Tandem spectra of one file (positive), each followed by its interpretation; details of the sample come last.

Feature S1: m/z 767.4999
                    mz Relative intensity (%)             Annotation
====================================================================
               95.0856                     15               C7H11+
              107.0492                     32               C7H7O+
              109.1013                     66               C8H13+
              121.1013                     15               C9H13+
              123.1169                     16               C9H15+
              161.1326                     19              C12H17+
              178.0500                     14             C9H8NO3+
              183.1382                     15            C11H19O2+
              187.1482                     15              C14H19+
              216.1021                     13           C13H14NO2+
              243.2109                     31              C18H27+
              269.2264                     40              C20H29+
              283.1078                     18          C16H15N2O3+
              283.2421                     47              C21H31+
              285.2577                     36              C21H33+
              311.2370                    100             C22H31O+
              433.2741                     16            C29H37O3+
              444.2899                     43           C30H38NO2+
              445.2759                     20            C33H35N+•
              462.3008                     14           C30H40NO3+
              539.3160                     17            C36H43O4+
              550.3321                     31           C37H44NO3+
              551.3237                     14          C33H45NO6+•
              568.3428                     34           C37H46NO4+
              644.4328                     15           C41H58NO5+
              749.4871                     18 C48H65N2O5+ (loss of H2O)
              750.4721                     79 C48H64NO6+ (loss of NH3)
              751.4749                     28
Call: Ion formula probably C48H67N2O6+. Confidence 0.59. RT = 538 s

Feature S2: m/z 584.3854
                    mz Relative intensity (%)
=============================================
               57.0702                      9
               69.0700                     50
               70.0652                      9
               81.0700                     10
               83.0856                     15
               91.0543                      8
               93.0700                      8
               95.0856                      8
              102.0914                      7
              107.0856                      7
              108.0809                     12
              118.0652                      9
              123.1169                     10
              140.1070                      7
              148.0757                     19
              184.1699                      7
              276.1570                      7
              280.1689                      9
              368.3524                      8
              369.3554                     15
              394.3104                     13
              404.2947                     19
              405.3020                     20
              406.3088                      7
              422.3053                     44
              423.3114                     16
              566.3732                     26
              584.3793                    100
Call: Candidate ion formulas, none certain: C37H50N3O3+, score 0.09. Fragments with one fitting formula: 140.1070 C8H14NO+, 123.1169 C9H15+, 118.0652 C8H8N+, 108.0809 C7H10N+, 107.0856 C8H11+, 102.0914 C5H12NO+, 95.0856 C7H11+, 93.0700 C7H9+, 91.0543 C7H7+, 83.0856 C6H11+, 81.0700 C6H9+, 70.0652 C4H8N+, 69.0700 C5H9+, 57.0702 C4H9+. Commonly read as 91.0543 (benzyl or tropylium), 70.0652 (proline immonium), though other structures fit. RT = 520 s

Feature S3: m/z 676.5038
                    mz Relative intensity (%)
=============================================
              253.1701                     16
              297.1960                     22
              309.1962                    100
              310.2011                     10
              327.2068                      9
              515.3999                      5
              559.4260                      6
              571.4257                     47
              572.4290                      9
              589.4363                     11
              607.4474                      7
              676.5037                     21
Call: Candidate ion formulas, none certain: C42H66N3O4+, score 0.20. RT = 510 s

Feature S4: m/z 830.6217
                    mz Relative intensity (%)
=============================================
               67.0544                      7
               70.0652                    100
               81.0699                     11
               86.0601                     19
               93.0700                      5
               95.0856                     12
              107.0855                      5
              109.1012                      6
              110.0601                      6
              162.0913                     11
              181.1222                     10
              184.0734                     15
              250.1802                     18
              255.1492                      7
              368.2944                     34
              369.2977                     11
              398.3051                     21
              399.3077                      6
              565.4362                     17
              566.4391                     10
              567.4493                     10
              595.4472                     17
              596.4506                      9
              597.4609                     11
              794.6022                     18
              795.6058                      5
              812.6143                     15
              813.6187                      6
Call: Precursor loses 2 H2O to 794.6022. Fragments with one fitting formula: 110.0601 C6H8NO+, 109.1012 C8H13+, 95.0856 C7H11+, 86.0601 C4H8NO+, 81.0699 C6H9+, 70.0652 C4H8N+, 67.0544 C5H7+. Commonly read as 70.0652 (proline immonium), though other structures fit. RT = 519 s

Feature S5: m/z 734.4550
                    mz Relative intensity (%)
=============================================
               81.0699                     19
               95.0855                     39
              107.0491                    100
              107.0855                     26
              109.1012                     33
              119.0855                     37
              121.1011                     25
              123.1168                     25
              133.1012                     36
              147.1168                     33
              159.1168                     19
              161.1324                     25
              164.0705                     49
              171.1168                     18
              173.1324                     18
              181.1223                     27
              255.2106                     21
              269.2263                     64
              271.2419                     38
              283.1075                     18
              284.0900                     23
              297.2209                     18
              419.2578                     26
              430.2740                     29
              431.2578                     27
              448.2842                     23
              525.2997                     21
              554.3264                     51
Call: Fragments with one fitting formula: 173.1324 C13H17+, 171.1168 C13H15+, 161.1324 C12H17+, 159.1168 C12H15+, 147.1168 C11H15+, 133.1012 C10H13+, 123.1168 C9H15+, 121.1011 C9H13+, 119.0855 C9H11+, 109.1012 C8H13+, 107.0855 C8H11+, 107.0491 C7H7O+, 95.0855 C7H11+, 81.0699 C6H9+. RT = 512 s

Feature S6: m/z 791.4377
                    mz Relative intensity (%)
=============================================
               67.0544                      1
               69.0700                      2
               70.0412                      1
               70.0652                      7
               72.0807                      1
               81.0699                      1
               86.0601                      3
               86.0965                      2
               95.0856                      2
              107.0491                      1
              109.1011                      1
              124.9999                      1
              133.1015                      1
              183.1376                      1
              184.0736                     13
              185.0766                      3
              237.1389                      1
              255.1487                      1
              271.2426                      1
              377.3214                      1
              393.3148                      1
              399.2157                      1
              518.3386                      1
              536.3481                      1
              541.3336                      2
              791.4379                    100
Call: Fragments with one fitting formula: 133.1015 C10H13+, 109.1011 C8H13+, 107.0491 C7H7O+, 95.0856 C7H11+, 86.0965 C5H12N+, 86.0601 C4H8NO+, 81.0699 C6H9+, 72.0807 C4H10N+, 70.0652 C4H8N+, 69.0700 C5H9+, 67.0544 C5H7+. Commonly read as 70.0652 (proline immonium), though other structures fit. RT = 524 s

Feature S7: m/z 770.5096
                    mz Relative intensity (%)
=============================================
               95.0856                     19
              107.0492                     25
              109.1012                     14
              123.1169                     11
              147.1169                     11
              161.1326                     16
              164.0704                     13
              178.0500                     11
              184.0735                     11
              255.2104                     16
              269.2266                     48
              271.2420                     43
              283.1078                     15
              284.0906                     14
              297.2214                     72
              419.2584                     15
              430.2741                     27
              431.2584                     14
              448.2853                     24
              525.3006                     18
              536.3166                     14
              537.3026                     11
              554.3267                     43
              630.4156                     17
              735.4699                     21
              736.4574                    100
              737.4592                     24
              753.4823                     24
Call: Precursor loses NH3 to 753.4823. Fragments with one fitting formula: 161.1326 C12H17+, 147.1169 C11H15+, 123.1169 C9H15+, 109.1012 C8H13+, 107.0492 C7H7O+, 95.0856 C7H11+. RT = 523 s

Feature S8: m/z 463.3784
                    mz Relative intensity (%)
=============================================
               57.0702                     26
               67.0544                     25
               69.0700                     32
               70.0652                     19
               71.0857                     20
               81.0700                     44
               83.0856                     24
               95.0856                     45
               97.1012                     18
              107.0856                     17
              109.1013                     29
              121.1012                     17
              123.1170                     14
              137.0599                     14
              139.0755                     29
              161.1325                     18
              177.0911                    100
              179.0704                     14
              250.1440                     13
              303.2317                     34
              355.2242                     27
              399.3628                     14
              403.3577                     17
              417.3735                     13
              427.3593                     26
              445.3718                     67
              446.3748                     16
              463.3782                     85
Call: Precursor loses CH2O2 to 417.3735, C2H4O2 to 403.3577, CH2O2 + H2O to 399.3628. Fragments with one fitting formula: 161.1325 C12H17+, 139.0755 C8H11O2+, 137.0599 C8H9O2+, 123.1170 C9H15+, 121.1012 C9H13+, 109.1013 C8H13+, 107.0856 C8H11+, 97.1012 C7H13+, 95.0856 C7H11+, 83.0856 C6H11+, 81.0700 C6H9+, 71.0857 C5H11+, 70.0652 C4H8N+, 69.0700 C5H9+, 67.0544 C5H7+, 57.0702 C4H9+. Commonly read as 70.0652 (proline immonium), though other structures fit. RT = 521 s

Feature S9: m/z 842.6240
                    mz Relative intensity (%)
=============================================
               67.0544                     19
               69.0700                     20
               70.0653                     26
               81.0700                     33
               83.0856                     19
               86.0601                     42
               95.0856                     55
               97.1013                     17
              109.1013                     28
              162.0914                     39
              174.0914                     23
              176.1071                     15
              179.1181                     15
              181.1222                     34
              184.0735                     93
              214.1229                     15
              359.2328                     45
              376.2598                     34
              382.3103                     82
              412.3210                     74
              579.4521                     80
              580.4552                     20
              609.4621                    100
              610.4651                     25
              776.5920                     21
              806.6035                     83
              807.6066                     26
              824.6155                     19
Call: Precursor loses H2O to 824.6155, 2 H2O to 806.6035. Fragments with one fitting formula: 109.1013 C8H13+, 97.1013 C7H13+, 95.0856 C7H11+, 86.0601 C4H8NO+, 83.0856 C6H11+, 81.0700 C6H9+, 70.0653 C4H8N+, 69.0700 C5H9+, 67.0544 C5H7+. Commonly read as 70.0653 (proline immonium), though other structures fit. RT = 528 s

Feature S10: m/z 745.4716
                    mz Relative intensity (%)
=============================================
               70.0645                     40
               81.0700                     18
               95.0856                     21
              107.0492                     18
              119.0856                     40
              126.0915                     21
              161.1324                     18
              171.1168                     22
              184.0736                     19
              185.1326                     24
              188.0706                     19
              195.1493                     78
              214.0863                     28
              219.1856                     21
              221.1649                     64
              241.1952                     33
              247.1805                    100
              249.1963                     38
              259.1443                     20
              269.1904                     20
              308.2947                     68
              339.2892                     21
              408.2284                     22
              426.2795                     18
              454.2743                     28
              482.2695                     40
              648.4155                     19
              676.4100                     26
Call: Fragments with one fitting formula: 171.1168 C13H15+, 161.1324 C12H17+, 126.0915 C7H12NO+, 119.0856 C9H11+, 107.0492 C7H7O+, 95.0856 C7H11+, 81.0700 C6H9+. RT = 514 s

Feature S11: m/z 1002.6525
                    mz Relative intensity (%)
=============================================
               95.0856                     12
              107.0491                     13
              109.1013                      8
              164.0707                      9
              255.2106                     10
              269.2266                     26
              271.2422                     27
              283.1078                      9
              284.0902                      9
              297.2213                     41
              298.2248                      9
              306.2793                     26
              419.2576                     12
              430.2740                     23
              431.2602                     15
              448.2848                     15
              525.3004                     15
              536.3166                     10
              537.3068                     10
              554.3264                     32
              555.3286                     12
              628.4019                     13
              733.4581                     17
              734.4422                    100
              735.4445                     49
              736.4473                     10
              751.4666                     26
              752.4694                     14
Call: Fragments with one fitting formula: 109.1013 C8H13+, 107.0491 C7H7O+, 95.0856 C7H11+. RT = 514 s

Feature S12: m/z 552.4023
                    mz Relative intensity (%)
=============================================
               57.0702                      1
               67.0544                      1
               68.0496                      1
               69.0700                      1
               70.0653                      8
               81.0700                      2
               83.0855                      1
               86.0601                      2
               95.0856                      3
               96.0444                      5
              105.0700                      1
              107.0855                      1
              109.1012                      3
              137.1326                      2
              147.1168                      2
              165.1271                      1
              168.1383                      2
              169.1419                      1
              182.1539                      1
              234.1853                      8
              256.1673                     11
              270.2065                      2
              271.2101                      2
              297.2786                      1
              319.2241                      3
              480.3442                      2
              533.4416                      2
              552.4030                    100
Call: Candidate ion formulas, none certain: C28H59NO7P+, score 0.58. The first would be C28H58NO7P as [M+H]+. Under C28H59NO7P+: peaks explained: 480.3442 C24H51NO6P+, 297.2786 C19H37O2+, 270.2065 C15H28NO3+, 256.1673 C10H27NO4P+, 234.1853 C15H24NO+, 182.1539 C11H20NO+, 168.1383 C10H18NO+, 165.1271 C11H17O+, 147.1168 C11H15+, 137.1326 C10H17+, 109.1012 C8H13+, 107.0855 C8H11+, 105.0700 C8H9+, 96.0444 C5H6NO+, 95.0856 C7H11+, 86.0601 C4H8NO+, 83.0855 C6H11+, 81.0700 C6H9+, 70.0653 C4H8N+, 69.0700 C5H9+, 68.0496 C4H6N+, 67.0544 C5H7+, 57.0702 C4H9+. RT = 522 s

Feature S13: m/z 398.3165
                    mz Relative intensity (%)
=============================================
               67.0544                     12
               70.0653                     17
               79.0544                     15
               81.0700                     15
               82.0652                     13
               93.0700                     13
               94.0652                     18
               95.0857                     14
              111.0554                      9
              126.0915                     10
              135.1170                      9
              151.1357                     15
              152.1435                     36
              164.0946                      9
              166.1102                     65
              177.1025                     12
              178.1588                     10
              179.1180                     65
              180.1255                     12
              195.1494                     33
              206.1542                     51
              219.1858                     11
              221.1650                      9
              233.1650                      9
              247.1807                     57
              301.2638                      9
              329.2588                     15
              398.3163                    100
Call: Candidate ion formulas, none certain: C25H40N3O+, score 0.58. The first would be C25H39N3O as [M+H]+. Under C25H40N3O+: fragment formulas: 329.2588 C21H33N2O+, 301.2638 C20H33N2+, 247.1807 C15H23N2O+, 233.1650 C14H21N2O+, 221.1650 C13H21N2O+, 219.1858 C14H23N2+, 206.1542 C13H20NO+, 195.1494 C11H19N2O+, 179.1180 C10H15N2O+, 178.1588 C12H20N+, 177.1025 C10H13N2O+, 152.1435 C10H18N+, 135.1170 C10H15+, 126.0915 C7H12NO+, 111.0554 C5H7N2O+, 95.0857 C7H11+, 94.0652 C6H8N+, 93.0700 C7H9+, 82.0652 C5H8N+, 81.0700 C6H9+, 79.0544 C6H7+, 70.0653 C4H8N+, 67.0544 C5H7+. RT = 524 s

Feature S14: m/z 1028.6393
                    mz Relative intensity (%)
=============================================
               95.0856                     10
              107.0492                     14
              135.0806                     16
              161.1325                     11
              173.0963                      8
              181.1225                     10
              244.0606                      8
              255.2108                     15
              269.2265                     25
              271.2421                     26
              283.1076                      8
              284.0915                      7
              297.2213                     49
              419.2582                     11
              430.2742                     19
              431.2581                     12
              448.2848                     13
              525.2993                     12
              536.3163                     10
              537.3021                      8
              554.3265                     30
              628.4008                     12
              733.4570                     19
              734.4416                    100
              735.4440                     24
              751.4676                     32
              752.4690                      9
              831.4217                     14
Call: Fragments with one fitting formula: 161.1325 C12H17+, 135.0806 C9H11O+, 107.0492 C7H7O+, 95.0856 C7H11+. RT = 515 s

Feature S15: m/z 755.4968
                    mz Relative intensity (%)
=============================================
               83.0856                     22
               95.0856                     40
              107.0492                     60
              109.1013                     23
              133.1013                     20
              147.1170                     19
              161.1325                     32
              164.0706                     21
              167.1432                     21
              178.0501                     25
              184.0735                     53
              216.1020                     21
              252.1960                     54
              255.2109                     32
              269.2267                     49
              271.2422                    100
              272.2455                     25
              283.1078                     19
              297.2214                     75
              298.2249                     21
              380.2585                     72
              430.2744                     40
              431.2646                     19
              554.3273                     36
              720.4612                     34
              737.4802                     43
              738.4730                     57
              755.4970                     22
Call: Precursor loses H2O + NH3 to 720.4612. Fragments with one fitting formula: 167.1432 C11H19O+, 161.1325 C12H17+, 147.1170 C11H15+, 133.1013 C10H13+, 109.1013 C8H13+, 107.0492 C7H7O+, 95.0856 C7H11+, 83.0856 C6H11+. RT = 516 s

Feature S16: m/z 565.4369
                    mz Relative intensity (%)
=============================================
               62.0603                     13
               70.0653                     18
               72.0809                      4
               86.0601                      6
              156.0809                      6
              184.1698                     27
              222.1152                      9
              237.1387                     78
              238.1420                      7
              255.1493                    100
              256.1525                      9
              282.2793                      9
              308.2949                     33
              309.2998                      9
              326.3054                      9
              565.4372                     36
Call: Candidate ion formulas, none certain: C36H57N2O3+, score 0.60. The first would be C36H56N2O3 as [M+H]+. Under C36H57N2O3+: peaks explained: 326.3054 C20H40NO2+, 308.2949 C20H38NO+, 282.2793 C18H36NO+, 255.1493 C16H19N2O+, 237.1387 C16H17N2+, 184.1698 C11H22NO+, 156.0809 C11H10N+, 86.0601 C4H8NO+, 72.0809 C4H10N+, 70.0653 C4H8N+, 62.0603 C2H8NO+. RT = 517 s

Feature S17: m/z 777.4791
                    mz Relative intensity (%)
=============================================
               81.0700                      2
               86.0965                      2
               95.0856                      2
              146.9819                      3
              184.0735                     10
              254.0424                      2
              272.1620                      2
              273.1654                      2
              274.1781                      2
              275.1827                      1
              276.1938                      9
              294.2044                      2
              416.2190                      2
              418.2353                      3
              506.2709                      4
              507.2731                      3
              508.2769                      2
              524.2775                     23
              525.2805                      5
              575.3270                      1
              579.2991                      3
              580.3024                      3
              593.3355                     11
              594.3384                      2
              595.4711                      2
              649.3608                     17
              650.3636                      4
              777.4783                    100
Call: Fragments with one fitting formula: 95.0856 C7H11+, 86.0965 C5H12N+, 81.0700 C6H9+. RT = 517 s

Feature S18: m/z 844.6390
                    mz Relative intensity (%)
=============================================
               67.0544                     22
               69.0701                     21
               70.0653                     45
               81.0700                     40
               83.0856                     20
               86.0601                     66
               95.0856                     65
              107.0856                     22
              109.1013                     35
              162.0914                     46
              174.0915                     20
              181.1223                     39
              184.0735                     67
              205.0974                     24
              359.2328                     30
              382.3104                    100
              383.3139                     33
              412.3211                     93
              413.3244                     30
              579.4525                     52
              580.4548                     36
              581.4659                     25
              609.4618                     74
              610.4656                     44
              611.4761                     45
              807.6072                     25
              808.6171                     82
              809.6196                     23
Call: Precursor loses 2 H2O to 808.6171. Fragments with one fitting formula: 109.1013 C8H13+, 107.0856 C8H11+, 95.0856 C7H11+, 86.0601 C4H8NO+, 83.0856 C6H11+, 81.0700 C6H9+, 70.0653 C4H8N+, 69.0701 C5H9+, 67.0544 C5H7+. Commonly read as 70.0653 (proline immonium), though other structures fit. RT = 526 s

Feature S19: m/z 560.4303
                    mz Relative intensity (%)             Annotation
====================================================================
               81.0699                      5                C6H9+
               84.0808                     17              C5H10N+
               95.0855                      5               C7H11+
              102.0914                     10             C5H12NO+
              128.0707                      5            C6H10NO2+
              140.1071                     35             C8H14NO+
              264.1959                    100           C16H26NO2+
              265.1992                      8
              282.2064                     28           C16H28NO3+
Call: Ion formula probably C34H58NO5+. This scan alone may not settle the call. Confidence 0.73. RT = 531 s

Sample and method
Source given for the study: Alternaria
Acquired on: Q Exactive
Preparation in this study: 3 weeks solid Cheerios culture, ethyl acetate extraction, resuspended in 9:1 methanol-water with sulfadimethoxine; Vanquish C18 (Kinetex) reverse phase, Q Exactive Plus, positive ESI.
Sample metadata: method: C18 reverse phase, positive ESI, Q Exactive; material: fungal culture extract; time: 3 weeks; extract: ethyl acetate
Study: Chemical and Genetic Fungal Diversity
Keywords: LCMS, ALTERNARIA
MassIVE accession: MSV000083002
